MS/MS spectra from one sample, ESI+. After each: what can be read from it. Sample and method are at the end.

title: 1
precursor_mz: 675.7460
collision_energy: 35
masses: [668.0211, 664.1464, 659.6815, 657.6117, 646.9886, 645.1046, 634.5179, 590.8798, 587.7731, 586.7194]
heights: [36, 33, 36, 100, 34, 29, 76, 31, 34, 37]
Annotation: Likely inorganic or metal-containing ion. Confidence 0.65. RT = 6318 s

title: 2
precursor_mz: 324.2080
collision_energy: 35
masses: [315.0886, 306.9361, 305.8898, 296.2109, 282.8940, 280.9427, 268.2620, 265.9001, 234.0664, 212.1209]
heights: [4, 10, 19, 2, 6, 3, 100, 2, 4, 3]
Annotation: Ion formula probably C20H26N3O+. This scan alone may not settle the call. Much of the strong signal is not assigned to this ion. RT = 6325 s

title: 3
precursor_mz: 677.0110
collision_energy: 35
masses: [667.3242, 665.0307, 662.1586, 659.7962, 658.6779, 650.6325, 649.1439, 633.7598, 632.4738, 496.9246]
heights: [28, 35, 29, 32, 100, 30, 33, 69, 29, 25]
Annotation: Likely inorganic or metal-containing ion. Confidence 0.65. RT = 6334 s

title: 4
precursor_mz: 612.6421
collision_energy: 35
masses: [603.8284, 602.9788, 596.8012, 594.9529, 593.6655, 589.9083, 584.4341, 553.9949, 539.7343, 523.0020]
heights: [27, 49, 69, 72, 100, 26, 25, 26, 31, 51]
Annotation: Likely inorganic or metal-containing ion. Confidence 0.65. RT = 6334 s

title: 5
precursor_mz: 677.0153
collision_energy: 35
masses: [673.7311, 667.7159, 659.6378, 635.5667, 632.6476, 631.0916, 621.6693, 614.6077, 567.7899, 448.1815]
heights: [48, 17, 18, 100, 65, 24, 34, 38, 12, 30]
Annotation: Likely inorganic or metal-containing ion. Confidence 0.65. RT = 6360 s

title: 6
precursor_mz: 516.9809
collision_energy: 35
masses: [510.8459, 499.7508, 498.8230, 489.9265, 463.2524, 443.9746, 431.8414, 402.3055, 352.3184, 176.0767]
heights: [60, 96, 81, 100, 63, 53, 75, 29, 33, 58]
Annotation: Likely inorganic or metal-containing ion. Confidence 0.65. RT = 6366 s

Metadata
Listed for the study as a whole: Petroselinum crispum, blank sample
Mass spectrometer: LTQ-FT (Thermo Fisher Scientific)
Sample: cultivar: Paramount; tissue: root; organism: Petroselinum crispum
Study: LC-MS analysis of parsley
